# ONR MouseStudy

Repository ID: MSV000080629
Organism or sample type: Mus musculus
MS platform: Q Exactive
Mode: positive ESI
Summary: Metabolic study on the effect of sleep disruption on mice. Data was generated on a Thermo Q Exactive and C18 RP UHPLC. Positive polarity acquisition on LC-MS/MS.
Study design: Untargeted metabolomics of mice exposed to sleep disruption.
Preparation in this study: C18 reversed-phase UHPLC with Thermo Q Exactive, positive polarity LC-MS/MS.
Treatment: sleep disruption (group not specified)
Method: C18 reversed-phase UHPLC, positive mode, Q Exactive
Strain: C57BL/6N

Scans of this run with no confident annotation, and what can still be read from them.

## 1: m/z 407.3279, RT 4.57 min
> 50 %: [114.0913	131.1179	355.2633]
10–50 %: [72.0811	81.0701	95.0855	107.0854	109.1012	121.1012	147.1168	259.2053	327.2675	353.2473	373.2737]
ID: Ion formula probably C24H43N2O3+. A better scan would help confirm this.

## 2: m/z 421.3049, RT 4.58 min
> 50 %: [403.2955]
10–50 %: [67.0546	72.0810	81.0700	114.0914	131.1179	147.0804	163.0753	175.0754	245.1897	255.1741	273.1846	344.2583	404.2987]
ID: Losses from the precursor: H2O to 403.2955. Likely formula C24H40N2O4 ([M+H]+, ion C24H41N2O4+).

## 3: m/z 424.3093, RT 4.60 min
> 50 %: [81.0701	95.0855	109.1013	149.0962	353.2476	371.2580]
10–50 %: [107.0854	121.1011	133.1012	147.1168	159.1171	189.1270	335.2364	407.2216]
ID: Low-mass fragments fit 149.0962 C10H13O+, 109.1013 C8H13+, 107.0854 C8H11+, 95.0855 C7H11+, 81.0701 C6H9+.

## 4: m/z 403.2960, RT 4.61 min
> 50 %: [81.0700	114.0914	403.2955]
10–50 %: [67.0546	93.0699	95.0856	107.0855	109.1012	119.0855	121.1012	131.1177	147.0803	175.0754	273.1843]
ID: Ion formula probably C24H39N2O3+. This ion alone may not settle the call.

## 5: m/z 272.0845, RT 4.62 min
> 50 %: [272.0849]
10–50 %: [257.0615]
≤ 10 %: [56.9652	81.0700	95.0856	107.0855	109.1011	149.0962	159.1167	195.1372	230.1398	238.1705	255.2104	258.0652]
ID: Low-mass fragments fit 107.0855 C8H11+, 81.0700 C6H9+. Tentative formulas, best first: C14H14N3OS+ (score 0.35, explains 51%); C16H15ClNO+ (score 0.31, explains 59%).

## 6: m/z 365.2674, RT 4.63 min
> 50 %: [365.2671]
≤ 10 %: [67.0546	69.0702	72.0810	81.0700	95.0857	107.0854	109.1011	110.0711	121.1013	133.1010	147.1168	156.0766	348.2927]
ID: Low-mass fragments fit 156.0766 C6H10N3O2+, 110.0711 C5H8N3+, 95.0857 C7H11+, 81.0700 C6H9+, 72.0810 C4H10N+.

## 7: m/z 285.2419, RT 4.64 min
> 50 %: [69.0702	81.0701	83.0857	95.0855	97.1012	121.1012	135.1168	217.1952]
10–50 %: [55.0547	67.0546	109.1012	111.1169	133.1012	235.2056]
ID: Fragments: 95.0855 C7H11+, 81.0701 C6H9+, 69.0702 C5H9+. The ion is C17H33O3+. Class: Fatty Acyls.

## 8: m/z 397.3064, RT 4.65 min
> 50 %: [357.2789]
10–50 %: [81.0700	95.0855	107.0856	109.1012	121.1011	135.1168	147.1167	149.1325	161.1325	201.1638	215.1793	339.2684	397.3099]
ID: The ion is C22H41N2O4+. This ion alone may not settle the call.

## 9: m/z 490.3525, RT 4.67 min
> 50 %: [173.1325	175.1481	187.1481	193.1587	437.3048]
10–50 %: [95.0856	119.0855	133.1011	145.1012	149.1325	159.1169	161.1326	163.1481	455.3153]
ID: Losses from the precursor: H2O + NH3 to 455.3153. Ion formula probably C27H49NNaO5+. This ion alone may not settle the call.

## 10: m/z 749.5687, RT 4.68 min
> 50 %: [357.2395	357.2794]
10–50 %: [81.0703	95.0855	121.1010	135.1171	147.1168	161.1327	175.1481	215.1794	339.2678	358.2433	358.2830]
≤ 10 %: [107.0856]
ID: Low-mass fragments fit 161.1327 C12H17+, 147.1168 C11H15+, 135.1171 C10H15+, 95.0855 C7H11+, 81.0703 C6H9+. Tentative formulas, best first: C43H77N2O8+ (score 0.16, explains 95%).

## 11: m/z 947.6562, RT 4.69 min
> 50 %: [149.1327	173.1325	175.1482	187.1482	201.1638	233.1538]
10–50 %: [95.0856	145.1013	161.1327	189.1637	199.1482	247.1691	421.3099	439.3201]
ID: Low-mass fragments fit 173.1325 C13H17+, 161.1327 C12H17+, 149.1327 C11H17+, 145.1013 C11H13+, 95.0856 C7H11+.

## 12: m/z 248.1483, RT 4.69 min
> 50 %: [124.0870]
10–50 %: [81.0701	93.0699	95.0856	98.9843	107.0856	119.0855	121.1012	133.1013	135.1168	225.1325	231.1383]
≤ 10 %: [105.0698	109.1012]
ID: Low-mass fragments fit 119.0855 C9H11+, 107.0856 C8H11+, 95.0856 C7H11+, 93.0699 C7H9+, 81.0701 C6H9+.

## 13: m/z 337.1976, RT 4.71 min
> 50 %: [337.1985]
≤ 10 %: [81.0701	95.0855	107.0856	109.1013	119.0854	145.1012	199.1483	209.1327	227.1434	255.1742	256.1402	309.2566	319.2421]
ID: Ion formula probably C17H30NaO5+. This ion alone may not settle the call.

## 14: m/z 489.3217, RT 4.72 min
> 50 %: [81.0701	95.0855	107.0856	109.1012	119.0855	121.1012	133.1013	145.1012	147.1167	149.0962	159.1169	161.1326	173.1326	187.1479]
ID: Assigned ions: 173.1326 C13H17+, 149.0962 C10H13O+. Likely formula C29H44O6 ([M+H]+, ion C29H45O6+).
Ranked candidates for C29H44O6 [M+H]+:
  CC1(C)CCC2(C(=O)O)CCC3=C(CCC4C3(C)CCC3C4(C)CC(O)C(O)C3(C)C(=O)O)C2C1 0.13
  other 0.87

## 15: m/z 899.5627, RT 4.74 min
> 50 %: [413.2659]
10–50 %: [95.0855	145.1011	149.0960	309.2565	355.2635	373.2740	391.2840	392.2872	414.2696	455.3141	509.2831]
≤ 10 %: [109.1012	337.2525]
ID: Low-mass fragments fit 145.1011 C11H13+, 109.1012 C8H13+, 95.0855 C7H11+.
